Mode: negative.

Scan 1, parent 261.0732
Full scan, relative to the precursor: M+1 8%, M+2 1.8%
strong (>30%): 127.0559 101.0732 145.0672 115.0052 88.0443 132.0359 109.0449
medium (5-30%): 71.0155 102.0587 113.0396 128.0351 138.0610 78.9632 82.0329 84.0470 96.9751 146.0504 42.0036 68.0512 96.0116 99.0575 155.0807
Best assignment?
The ion is C9H13N2O7-. A better scan would help confirm this. Some main peaks are unassigned, so the spectrum may be mixed. Observed at 470 s.

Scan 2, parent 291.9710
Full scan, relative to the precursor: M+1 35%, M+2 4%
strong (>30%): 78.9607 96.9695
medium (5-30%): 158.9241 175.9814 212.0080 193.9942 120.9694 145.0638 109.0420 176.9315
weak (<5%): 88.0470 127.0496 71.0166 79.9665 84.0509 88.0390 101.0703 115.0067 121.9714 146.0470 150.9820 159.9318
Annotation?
Likely inorganic or metal-containing ion. Observed at 470 s.

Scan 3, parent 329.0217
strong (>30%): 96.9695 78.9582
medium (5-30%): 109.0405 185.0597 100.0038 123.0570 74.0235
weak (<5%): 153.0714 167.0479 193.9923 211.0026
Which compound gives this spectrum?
Ion C8H14N2O8PS-, likely [M-H]- of C8H15N2O8PS; structure open. Class: Carboxylic acids and derivatives. Observed at 470 s.
Assigned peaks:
- 109.0405 C5H5N2O-
- 100.0038 C3H2NO3-
- 96.9695 H2O4P-
- 78.9582 O3P-
- 74.0235 C2H4NO2-
Structure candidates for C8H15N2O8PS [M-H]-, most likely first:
- O=C(O)CNC(=O)C(CS)NC(=O)CCOP(=O)(O)O (in silico) 16%
- something else 84%

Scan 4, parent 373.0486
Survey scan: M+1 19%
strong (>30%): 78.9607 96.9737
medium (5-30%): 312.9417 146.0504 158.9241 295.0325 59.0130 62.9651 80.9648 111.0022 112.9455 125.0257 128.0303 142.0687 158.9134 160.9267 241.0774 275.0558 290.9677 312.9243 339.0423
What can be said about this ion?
Likely inorganic or metal-containing ion. Observed at 470 s.

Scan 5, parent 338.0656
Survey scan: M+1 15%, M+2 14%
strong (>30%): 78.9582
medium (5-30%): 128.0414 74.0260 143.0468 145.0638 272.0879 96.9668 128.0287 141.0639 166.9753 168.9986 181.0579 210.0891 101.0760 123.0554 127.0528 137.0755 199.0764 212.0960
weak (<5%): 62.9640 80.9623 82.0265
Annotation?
Best ion formula, uncertain: C10H16N3O8S-. A better scan would help confirm this. Some main peaks are unassigned, so the spectrum may be mixed. Observed at 471 s.

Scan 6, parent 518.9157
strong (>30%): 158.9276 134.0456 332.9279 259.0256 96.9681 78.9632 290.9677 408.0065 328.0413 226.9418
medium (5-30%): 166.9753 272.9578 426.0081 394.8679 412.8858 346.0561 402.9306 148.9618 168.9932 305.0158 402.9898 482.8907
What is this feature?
Likely inorganic or metal-containing ion. Observed at 471 s.

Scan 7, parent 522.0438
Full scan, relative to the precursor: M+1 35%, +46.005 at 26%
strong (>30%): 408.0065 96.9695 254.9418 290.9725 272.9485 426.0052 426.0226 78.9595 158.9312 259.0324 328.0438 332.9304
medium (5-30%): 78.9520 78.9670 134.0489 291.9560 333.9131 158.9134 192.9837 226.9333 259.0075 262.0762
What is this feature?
Likely inorganic or metal-containing ion. Observed at 471 s.

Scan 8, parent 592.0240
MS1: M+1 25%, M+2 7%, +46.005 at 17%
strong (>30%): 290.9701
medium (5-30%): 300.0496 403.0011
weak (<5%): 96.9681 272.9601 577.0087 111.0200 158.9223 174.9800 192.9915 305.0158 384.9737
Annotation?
Likely inorganic or metal-containing ion. Observed at 471 s.

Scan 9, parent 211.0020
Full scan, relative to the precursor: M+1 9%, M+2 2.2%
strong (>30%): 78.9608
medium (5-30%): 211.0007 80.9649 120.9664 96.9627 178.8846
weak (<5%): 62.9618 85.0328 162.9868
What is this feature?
The ion is C5H8O7P-. A better scan would help confirm this. Some main peaks are unassigned, so the spectrum may be mixed. Observed at 472 s.

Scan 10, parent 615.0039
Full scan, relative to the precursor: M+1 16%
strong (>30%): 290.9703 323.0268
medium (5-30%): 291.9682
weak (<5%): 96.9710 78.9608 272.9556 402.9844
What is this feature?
Best ion formula, uncertain: C14H22N2O19P3-. Class: Pyrimidine nucleotides. Observed at 472 s.
Assigned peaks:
- 291.9682 C4H7NO12P-

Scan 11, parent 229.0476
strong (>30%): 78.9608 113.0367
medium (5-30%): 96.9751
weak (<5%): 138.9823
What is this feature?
Best ion formula, uncertain: C8H9N2O6-. Possibly formed in the source. Some main peaks are unassigned, so the spectrum may be mixed. Observed at 472 s.

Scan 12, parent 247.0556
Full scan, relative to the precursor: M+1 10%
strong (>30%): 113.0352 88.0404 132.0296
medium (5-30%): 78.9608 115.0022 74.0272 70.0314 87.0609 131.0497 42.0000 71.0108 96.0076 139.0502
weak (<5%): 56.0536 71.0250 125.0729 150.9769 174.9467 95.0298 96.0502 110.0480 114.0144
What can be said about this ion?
By mass alone: 115.0022 C4H3O4-, 88.0404 C3H6NO2-, 70.0314 C3H4NO-. Formula: undetermined. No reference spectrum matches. Observed at 472 s.

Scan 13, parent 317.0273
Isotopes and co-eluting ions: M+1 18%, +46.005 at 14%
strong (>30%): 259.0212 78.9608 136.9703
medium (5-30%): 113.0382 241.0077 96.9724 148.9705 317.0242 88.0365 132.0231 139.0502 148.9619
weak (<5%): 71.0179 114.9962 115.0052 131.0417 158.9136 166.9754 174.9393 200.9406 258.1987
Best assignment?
Ion C8H14O11P-, likely [M-H]- of C8H15O11P; structure open. Some main peaks are unassigned, so the spectrum may be mixed. Observed at 472 s.

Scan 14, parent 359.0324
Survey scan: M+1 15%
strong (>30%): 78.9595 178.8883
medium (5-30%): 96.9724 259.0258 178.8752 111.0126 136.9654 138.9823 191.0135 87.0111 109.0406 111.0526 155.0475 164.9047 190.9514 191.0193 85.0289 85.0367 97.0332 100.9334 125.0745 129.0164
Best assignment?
Likely inorganic or metal-containing ion. A better scan would help confirm this. Observed at 472 s.

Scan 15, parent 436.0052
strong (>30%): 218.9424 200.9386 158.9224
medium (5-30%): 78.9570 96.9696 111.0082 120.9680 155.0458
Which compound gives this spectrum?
Likely inorganic or metal-containing ion. Observed at 472 s.

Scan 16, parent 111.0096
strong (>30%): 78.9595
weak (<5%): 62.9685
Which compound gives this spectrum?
Ion C5H3O3-, likely [M-H]- of C5H4O3; structure open. Some main peaks are unassigned, so the spectrum may be mixed. Observed at 473 s.

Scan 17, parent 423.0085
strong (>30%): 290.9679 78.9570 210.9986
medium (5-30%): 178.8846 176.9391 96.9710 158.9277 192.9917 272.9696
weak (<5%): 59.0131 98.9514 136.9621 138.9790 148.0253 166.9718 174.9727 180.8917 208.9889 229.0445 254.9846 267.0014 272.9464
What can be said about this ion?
Likely inorganic or metal-containing ion. Observed at 473 s.

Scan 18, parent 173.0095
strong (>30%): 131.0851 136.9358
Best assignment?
The ion is C6H5O6-. This ion alone may not settle the call. Some main peaks are unassigned, so the spectrum may be mixed. Observed at 474 s.

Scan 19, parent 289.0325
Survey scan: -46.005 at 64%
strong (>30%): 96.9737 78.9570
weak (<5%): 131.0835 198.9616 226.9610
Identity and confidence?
The ion is C7H14O10P-. A better scan would help confirm this. Some main peaks are unassigned, so the spectrum may be mixed. Observed at 474 s.

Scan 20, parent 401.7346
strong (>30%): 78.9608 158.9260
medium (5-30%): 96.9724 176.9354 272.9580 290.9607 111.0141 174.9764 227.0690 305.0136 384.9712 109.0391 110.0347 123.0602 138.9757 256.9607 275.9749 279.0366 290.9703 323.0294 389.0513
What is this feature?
Likely inorganic or metal-containing ion. A better scan would help confirm this. Observed at 474 s.

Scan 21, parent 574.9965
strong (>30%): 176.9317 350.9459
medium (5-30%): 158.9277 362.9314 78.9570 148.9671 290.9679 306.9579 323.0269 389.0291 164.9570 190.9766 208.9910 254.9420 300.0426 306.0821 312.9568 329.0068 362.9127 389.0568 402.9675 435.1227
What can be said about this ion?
Likely inorganic or metal-containing ion. Observed at 474 s.

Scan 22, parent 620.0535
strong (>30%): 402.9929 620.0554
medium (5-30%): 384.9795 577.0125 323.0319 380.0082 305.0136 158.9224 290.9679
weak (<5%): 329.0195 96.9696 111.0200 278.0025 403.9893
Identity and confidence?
Tentatively CC(=O)NC1C(OP(=O)(O)OP(=O)(O)OCC2OC(n3ccc(=O)[nH]c3=O)C(O)C2O)OC(C(=O)O)C(O)C1O (C17H25N3O18P2, [M-H]-). Observed at 474 s.
Assigned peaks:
- 620.0554 C17H24N3O18P2- (precursor)
- 577.0125 C15H19N2O18P2- (C2H5N lost)
- 96.9696 H2O4P-
Structure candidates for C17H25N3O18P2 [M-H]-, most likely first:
- CC(=O)NC1C(OP(=O)(O)OP(=O)(O)OCC2OC(n3ccc(=O)[nH]c3=O)C(O)C2O)OC(C(=O)O)C(O)C1O 63%
- CC(=O)NC1C(O)OC(C(=O)OP(=O)(O)OP(=O)(O)OCC2OC(n3ccc(=O)[nH]c3=O)C(O)C2O)C(O)C1O 7%
- COP(=O)(OC1OC(n2ccc(=O)[nH]c2=O)C(O)C1O)OP(=O)(O)OC(=O)C1OC(O)C(NC(C)=O)C(O)C1O 4%
- something else 26%

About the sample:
Organism: Homo sapiens
Mass spectrometer: ABI Sciex 6600 TripleTOF
Material: Cultured cells
Genotype: circLARP2 knockout
Strain: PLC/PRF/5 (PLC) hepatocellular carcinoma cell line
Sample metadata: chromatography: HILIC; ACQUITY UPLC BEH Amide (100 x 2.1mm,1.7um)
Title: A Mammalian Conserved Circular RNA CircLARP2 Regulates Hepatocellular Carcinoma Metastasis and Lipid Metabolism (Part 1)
